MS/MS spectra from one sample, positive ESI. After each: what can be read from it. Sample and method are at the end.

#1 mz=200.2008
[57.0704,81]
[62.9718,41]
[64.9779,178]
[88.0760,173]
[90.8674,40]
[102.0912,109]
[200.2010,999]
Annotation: Assigned ions: 102.0912 C5H12NO+, 88.0760 C4H10NO+, 57.0704 C4H9+. The ion is C12H26NO+. (p = 1.00). Observed at 5.9 min.

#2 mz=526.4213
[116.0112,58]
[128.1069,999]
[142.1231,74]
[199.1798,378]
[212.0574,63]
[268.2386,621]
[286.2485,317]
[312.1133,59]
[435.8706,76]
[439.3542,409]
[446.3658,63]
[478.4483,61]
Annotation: Fragment formulas: 439.3542 C25H47N2O4+, 286.2485 C15H32N3O2+, 268.2386 C15H30N3O+, 199.1798 C11H23N2O+, 142.1231 C8H16NO+, 128.1069 C7H14NO+. Ion C29H56N3O5+, likely [M+H]+ of C29H55N3O5; structure open. Likely class: Fatty Acyls. (p = 0.85). Observed at 5.2 min.

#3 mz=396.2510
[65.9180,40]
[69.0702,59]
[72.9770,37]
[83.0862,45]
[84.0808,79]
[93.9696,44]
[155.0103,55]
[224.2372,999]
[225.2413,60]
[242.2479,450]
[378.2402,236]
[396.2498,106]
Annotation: Losses from the precursor: H2O to 378.2402. Assigned ions: 378.2402 C18H37NO5P+, 242.2479 C15H32NO+, 224.2372 C15H30N+, 155.0103 C3H8O5P+, 84.0808 C5H10N+, 69.0702 C5H9+. Ion C18H39NO6P+, likely [M+H]+ of C18H38NO6P; structure open. (p = 0.81). Observed at 5.4 min.

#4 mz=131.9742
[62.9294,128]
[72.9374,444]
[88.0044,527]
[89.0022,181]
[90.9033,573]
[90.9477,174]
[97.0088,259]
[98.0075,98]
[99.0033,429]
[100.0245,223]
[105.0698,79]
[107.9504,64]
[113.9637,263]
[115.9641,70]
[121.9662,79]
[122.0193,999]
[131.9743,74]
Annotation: Likely inorganic or metal-containing ion. (p = 0.80). Observed at 5.6 min.

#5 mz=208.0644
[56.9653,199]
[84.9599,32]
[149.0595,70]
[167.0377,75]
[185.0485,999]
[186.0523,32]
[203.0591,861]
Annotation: Probably not a sample metabolite as such: calcium adduct ion, CaC9H14NO2+. (p = 0.76). Observed at 4.5 min.

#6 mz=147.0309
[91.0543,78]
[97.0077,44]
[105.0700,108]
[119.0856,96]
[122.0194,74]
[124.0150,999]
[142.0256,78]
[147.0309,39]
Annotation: No annotation. Observed at 4.0 min.

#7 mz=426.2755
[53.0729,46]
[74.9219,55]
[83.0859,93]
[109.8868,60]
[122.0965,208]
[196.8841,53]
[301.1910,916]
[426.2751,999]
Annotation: Ion C25H36N3O3+, likely [M+H]+ of C25H35N3O3; structure open. (p = 0.88). Observed at 4.1 min.

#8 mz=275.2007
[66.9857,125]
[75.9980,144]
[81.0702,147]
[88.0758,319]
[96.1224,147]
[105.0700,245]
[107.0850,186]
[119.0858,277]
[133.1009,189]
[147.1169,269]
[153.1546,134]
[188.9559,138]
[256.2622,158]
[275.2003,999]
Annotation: Tentative composition C18H27O2+. (p = 0.87). Observed at 5.2 min.

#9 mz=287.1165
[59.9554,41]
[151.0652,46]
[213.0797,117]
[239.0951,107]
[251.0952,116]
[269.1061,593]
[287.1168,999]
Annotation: Likely metal adduct ion. (p = 0.66). Observed at 4.5 min.

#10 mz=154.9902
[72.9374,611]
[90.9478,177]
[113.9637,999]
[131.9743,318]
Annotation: Likely inorganic or metal-containing ion. (p = 0.80). Observed at 5.3 min.

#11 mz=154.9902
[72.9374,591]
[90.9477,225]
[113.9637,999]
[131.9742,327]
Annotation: Likely inorganic or metal-containing ion. (p = 0.80). Observed at 4.8 min.

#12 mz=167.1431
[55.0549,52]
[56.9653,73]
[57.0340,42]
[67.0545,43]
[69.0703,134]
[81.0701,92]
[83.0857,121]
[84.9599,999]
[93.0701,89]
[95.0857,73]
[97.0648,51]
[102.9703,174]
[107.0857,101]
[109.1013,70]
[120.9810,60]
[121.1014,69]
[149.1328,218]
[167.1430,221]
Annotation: Losses from the precursor: H2O to 149.1328. Assigned ions: 149.1328 C11H17+, 83.0857 C6H11+, 69.0703 C5H9+. The ion is C11H19O+. Some main peaks are unassigned, so the spectrum may be mixed. Observed at 4.4 min.

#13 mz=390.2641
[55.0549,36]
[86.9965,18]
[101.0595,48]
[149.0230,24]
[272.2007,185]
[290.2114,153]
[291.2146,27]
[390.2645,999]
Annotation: The ion is C23H36NO4+. This scan alone may not settle the call. (p = 0.95). Observed at 4.2 min.

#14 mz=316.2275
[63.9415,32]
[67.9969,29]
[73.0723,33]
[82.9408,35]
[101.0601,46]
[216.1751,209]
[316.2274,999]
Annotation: Ion C20H30NO2+, likely [M+H]+ of C20H29NO2; structure open. (p = 0.75). Observed at 3.8 min.

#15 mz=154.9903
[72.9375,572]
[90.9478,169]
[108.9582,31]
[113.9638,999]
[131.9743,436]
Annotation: Likely inorganic or metal-containing ion. (p = 0.80). Observed at 4.2 min.

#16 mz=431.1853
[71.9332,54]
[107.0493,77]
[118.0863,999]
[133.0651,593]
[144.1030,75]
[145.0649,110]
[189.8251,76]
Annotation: The ion is C27H27O5+. This scan alone may not settle the call. Some main peaks are unassigned, so the spectrum may be mixed. Observed at 4.1 min.

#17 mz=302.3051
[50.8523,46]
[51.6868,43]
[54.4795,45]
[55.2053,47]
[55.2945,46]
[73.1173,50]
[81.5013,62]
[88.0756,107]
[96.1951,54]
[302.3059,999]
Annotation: The ion is C18H40NO2+. This scan alone may not settle the call. Observed at 5.7 min.

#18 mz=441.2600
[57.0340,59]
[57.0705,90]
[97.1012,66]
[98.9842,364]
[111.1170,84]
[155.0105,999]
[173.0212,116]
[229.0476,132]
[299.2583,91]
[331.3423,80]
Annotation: Assigned ions: 299.2583 C18H35O3+, 229.0476 C6H14O7P+, 173.0212 C3H10O6P+, 155.0105 C3H8O5P+, 98.9842 H4O4P+, 57.0705 C4H9+. A weak lead: LPG O-14:1, C20H41O8P, [M+H]+. (p = 0.63). Observed at 5.9 min.

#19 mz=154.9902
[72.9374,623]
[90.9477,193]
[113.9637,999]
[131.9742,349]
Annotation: Likely inorganic or metal-containing ion. (p = 0.80). Observed at 5.8 min.

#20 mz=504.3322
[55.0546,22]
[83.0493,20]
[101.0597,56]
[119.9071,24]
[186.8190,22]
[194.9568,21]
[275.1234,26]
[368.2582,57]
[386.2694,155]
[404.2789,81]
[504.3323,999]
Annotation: Main product ions: 404.2789 C24H38NO4+, 386.2694 C24H36NO3+, 368.2582 C24H34NO2+, 101.0597 C5H9O2+, 83.0493 C5H7O+, 55.0546 C4H7+. Ion C29H46NO6+, likely [M+H]+ of C29H45NO6; structure open. (p = 0.75). Observed at 4.5 min.

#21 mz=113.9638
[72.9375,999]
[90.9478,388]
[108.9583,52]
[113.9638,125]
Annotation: Probably not a sample metabolite as such: iron adduct ion, FeC2H4NO+. (p = 0.97). Observed at 3.9 min.

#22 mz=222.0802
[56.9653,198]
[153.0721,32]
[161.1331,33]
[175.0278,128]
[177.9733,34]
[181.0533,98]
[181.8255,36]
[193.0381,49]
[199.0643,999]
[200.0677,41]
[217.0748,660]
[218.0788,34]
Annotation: Probably not a sample metabolite as such: calcium adduct ion, CaC10H16NO2+. (p = 0.53). Observed at 4.5 min.

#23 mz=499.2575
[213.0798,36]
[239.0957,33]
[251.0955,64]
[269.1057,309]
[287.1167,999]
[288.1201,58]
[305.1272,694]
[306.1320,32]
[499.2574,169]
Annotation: Tentative composition C29H36N2NaO4+. This ion alone may not settle the call. (p = 0.63). Observed at 4.5 min.

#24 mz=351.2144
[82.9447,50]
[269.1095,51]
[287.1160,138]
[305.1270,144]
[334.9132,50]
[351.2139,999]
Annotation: Tentative composition C18H32NaO5+. This scan alone may not settle the call. Observed at 4.5 min.

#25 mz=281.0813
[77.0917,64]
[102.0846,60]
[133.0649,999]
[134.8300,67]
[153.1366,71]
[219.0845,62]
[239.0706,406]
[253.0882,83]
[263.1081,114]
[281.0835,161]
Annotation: Losses from the precursor: C2H2O to 239.0706. Tentative composition C17H13O4+. This scan alone may not settle the call. (p = 0.73). Observed at 4.2 min.

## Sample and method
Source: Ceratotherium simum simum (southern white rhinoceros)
Instrument: Q Exactive
Method: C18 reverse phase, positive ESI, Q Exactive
Extract: methanol-water (1:1)
Material: feces
Setting: zoo
Health: healthy
Latitude and longitude as deposited: 32.88 N, 117.23 W
Sex: female
Data set: SD Zoo - Rhino fecal samples 2019
Tags: Rhino, fecal
